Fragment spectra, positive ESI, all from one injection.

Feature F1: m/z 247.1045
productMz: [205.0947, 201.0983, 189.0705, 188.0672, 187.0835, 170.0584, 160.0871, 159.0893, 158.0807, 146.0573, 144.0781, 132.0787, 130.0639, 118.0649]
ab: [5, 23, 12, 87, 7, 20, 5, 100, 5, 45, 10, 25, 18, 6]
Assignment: Tentative composition C13H15N2O3+. Another ion of the same compound would help confirm this. tR 2.1 min. CE 17.3.

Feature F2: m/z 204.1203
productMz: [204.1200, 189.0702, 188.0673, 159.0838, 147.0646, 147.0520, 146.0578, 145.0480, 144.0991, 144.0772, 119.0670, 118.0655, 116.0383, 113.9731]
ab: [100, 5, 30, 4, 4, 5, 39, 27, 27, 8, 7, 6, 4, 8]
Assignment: Ion formula C9H18NO4+; adduct and structure open. A better scan would help confirm this. tR 2.2 min. CE 14.

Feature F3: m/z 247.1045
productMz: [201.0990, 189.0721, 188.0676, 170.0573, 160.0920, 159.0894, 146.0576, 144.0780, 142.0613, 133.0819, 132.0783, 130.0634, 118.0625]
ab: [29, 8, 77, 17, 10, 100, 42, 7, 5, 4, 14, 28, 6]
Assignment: Tentative composition C13H15N2O3+. The call may need more than this one scan. tR 1.4 min. CE 17.3.

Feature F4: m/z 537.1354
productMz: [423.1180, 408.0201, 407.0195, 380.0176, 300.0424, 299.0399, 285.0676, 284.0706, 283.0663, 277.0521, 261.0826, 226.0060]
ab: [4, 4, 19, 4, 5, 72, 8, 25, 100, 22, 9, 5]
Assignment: Tentative composition C16H35KN4NaO8S2+. Another ion of the same compound would help confirm this. (p = 0.80). tR 1.3 min. CE 41.
Peak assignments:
380.0176 C9H20KNNaO7S2+

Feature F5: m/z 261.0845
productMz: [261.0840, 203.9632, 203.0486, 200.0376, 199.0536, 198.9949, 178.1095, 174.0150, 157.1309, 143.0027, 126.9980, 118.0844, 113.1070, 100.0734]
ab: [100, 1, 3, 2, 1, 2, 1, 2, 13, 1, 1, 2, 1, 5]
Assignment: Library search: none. No formula scored well. By mass alone: 118.0844 C5H12NO2+. tR 1.9 min. CE 18.

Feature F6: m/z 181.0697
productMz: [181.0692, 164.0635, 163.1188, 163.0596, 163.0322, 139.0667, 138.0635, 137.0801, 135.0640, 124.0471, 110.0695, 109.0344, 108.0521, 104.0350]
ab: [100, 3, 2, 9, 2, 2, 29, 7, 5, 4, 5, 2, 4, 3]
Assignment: Ion formula C7H9N4O2+; adduct and structure open. A better scan would help confirm this. tR 1.6 min. CE 12.

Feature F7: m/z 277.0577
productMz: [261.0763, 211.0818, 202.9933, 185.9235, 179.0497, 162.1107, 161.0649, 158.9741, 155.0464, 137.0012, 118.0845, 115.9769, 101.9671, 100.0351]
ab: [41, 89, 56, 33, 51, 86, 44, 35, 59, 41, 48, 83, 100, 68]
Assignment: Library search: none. No formula scored well. By mass alone: 118.0845 C5H12NO2+. tR 1.7 min. CE 19.7.

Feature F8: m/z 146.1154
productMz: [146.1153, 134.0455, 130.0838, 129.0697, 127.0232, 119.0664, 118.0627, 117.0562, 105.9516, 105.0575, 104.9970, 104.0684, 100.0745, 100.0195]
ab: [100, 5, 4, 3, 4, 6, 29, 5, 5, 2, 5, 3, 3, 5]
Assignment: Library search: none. No formula scored well. The spectrum may be mixed. tR 2.0 min. CE 9.

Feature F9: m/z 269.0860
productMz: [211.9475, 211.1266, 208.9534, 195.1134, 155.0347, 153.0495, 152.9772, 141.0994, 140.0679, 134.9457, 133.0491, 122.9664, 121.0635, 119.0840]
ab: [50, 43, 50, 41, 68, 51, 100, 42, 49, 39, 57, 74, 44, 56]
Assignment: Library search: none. No formula scored well. tR 2.1 min. CE 19.

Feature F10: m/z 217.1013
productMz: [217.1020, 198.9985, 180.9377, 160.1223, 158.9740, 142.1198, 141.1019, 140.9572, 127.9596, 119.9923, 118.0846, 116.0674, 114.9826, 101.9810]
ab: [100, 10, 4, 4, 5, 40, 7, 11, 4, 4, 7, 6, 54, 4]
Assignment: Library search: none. No formula scored well. By mass alone: 141.1019 C7H13N2O+. tR 2.1 min. CE 14.9.

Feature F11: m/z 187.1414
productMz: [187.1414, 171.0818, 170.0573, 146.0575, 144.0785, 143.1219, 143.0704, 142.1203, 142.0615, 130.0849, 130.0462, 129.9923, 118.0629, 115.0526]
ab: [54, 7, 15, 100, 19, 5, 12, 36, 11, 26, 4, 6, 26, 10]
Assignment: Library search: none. No formula scored well. Precursor loses CH3NO to 142.1203. tR 1.8 min. CE 13.

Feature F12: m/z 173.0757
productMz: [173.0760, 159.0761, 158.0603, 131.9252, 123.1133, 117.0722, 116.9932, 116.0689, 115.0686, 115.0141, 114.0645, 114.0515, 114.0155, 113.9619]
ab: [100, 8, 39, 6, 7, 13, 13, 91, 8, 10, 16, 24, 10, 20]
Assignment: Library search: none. No formula scored well. tR 1.5 min. CE 11.

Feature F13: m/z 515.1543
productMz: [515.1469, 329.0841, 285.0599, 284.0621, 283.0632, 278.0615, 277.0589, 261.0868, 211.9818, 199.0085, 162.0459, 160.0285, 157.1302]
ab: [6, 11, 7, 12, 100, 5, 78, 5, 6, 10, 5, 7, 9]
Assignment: Tentative composition C16H36KN4O8S2+. Another ion of the same compound would help confirm this. (p = 0.65). tR 1.3 min. CE 39.
Peak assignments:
160.0285 C3H11KN3S+

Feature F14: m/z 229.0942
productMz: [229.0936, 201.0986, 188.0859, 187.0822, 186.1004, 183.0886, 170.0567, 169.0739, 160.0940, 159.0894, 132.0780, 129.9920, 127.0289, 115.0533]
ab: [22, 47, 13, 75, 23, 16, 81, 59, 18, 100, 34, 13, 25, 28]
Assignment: Ion formula C13H13N2O2+; adduct and structure open. A better scan would help confirm this. tR 1.6 min. CE 16.

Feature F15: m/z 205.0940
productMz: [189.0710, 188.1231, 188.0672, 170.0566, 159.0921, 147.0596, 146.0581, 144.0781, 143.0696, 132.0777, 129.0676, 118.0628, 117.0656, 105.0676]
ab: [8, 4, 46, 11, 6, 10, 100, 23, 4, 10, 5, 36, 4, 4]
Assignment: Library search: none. No formula scored well. Precursor loses NH3 to 188.0672, H2O + NH3 to 170.0566. tR 1.6 min. CE 14.

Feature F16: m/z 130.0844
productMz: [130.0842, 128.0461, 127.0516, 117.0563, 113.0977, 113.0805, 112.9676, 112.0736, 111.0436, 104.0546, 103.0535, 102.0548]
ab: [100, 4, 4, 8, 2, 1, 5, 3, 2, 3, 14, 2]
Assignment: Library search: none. No formula scored well. By mass alone: 113.0805 C4H9N4+, 102.0548 C4H8NO2+. The spectrum may be mixed. tR 1.5 min. CE 8.

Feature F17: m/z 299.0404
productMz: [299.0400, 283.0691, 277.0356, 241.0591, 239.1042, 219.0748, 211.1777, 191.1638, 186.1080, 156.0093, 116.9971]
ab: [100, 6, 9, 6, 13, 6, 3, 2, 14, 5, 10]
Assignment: Tentative composition C8H17KN2NaO4S+. Another ion of the same compound would help confirm this. (p = 0.84). tR 1.3 min. CE 21.
Peak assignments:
116.9971 C2H6NaO2S+
156.0093 C6H6NO2S+
186.1080 C7H17NNaO3+
219.0748 C6H16N2NaO3S+ (C2HKO lost)
299.0400 precursor

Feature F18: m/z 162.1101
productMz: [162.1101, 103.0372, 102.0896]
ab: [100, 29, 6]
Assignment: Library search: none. No formula scored well. Precursor loses C3H9N to 103.0372, C2H4O2 to 102.0896. tR 1.3 min. CE 10.5.

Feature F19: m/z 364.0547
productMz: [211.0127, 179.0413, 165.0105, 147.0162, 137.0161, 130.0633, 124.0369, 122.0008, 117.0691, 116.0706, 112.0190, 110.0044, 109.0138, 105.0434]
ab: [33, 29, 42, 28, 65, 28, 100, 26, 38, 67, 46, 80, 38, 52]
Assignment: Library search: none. No formula scored well. By mass alone: 130.0633 C9H8N+, 117.0691 C9H9+, 105.0434 C6H5N2+. tR 1.6 min. CE 27.

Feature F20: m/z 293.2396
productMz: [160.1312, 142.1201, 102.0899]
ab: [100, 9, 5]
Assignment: [M+H]+ of C14H32N2O4; best candidate, uncertain: Edetol, CC(O)CN(CCN(CC(C)O)CC(C)O)CC(C)O. Class: Organonitrogen compounds. (p = 0.53). tR 1.5 min. CE 21.
Possible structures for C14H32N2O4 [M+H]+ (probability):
Edetol, CC(O)CN(CCN(CC(C)O)CC(C)O)CC(C)O 53%
something else 47%
Peak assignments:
102.0899 C5H12NO+
160.1312 C8H18NO2+

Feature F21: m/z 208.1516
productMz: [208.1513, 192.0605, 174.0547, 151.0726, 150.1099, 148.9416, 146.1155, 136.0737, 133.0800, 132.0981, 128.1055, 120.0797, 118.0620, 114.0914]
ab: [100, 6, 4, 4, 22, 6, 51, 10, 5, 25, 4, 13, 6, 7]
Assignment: Tentative composition C9H22NO4+. The call may need more than this one scan. (p = 0.76). tR 1.4 min. CE 14.
Possible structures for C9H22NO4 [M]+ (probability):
tris(2-hydroxyethyl)-(2-hydroxypropyl)azanium, CC(O)C[N+](CCO)(CCO)CCO 14%
tris(2-hydroxyethyl)-(3-hydroxypropyl)azanium, OCCC[N+](CCO)(CCO)CCO 6%
something else 80%
Peak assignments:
114.0914 C6H12NO+ (C3H10O3 lost)
120.0797 C8H10N+ (CH12O4 lost)
128.1055 C7H14NO+ (C2H8O3 lost)
146.1155 C7H16NO2+ (C2H6O2 lost)
208.1513 precursor

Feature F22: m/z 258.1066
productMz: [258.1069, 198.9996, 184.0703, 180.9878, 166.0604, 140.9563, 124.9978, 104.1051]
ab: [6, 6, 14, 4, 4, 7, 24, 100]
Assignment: Ion formula C8H21NO6P+; adduct and structure open. A better scan would help confirm this. Some main peaks are unassigned, so the spectrum may be mixed. tR 1.9 min. CE 18.

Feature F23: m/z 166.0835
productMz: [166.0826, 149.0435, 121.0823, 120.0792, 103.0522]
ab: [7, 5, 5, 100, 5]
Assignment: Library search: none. No formula scored well. Precursor loses CH2O2 to 120.0792. By mass alone: 120.0792 C8H10N+. tR 1.3 min. CE 11.

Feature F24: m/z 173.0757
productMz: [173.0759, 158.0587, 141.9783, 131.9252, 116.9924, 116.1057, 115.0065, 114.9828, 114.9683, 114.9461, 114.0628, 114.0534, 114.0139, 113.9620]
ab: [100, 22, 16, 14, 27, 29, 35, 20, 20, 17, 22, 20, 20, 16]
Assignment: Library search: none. No formula scored well. tR 1.9 min. CE 11.

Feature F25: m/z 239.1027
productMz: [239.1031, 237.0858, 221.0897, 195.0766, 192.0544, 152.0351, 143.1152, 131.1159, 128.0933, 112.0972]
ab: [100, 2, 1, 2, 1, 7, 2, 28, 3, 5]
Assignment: [M+H]+ of C8H18N2O4S, probably 4-(2-Hydroxyethyl)-1-piperazineethanesulfonic acid, O=S(=O)(O)CCN1CCN(CCO)CC1. Class: Diazinanes. A better scan would help confirm this. (p = 0.79). tR 1.2 min. CE 17.
Possible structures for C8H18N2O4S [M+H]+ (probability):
4-(2-Hydroxyethyl)-1-piperazineethanesulfonic acid, O=S(=O)(O)CCN1CCN(CCO)CC1 79%
something else 21%
Peak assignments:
131.1159 C6H15N2O+ from *N1CCN(CCO)CC1
239.1031 precursor

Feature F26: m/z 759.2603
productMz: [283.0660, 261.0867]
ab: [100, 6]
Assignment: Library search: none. Formula candidates: C22H52N2O24P+ 0.69; C27H52O22P+ 0.30. tR 1.3 min. CE 58.

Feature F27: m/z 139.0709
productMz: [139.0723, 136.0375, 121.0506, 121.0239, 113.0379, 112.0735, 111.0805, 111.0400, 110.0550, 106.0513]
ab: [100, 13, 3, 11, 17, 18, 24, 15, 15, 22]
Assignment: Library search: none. No formula scored well. Precursor loses C2H4 to 111.0400. tR 1.7 min. CE 9.

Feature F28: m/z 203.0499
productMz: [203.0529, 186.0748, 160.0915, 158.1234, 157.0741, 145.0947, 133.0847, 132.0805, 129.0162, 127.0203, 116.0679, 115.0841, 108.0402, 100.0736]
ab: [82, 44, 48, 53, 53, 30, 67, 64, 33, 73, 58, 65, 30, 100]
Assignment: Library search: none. No formula scored well. By mass alone: 157.0741 C10H9N2+. tR 1.4 min. CE 14.

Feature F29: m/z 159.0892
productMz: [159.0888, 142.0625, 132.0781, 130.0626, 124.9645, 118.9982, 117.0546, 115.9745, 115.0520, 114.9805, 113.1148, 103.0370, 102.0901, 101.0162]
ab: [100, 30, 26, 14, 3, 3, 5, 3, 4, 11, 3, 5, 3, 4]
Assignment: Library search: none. No formula scored well. Precursor loses NH3 to 142.0625, HCN to 132.0781. By mass alone: 117.0546 C5H9O3+. tR 1.9 min. CE 10.

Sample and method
Source: Homo sapiens
Instrument: Agilent 6550 QTOF
Method: RPLC positive mode
Material: follicular fluid
Sample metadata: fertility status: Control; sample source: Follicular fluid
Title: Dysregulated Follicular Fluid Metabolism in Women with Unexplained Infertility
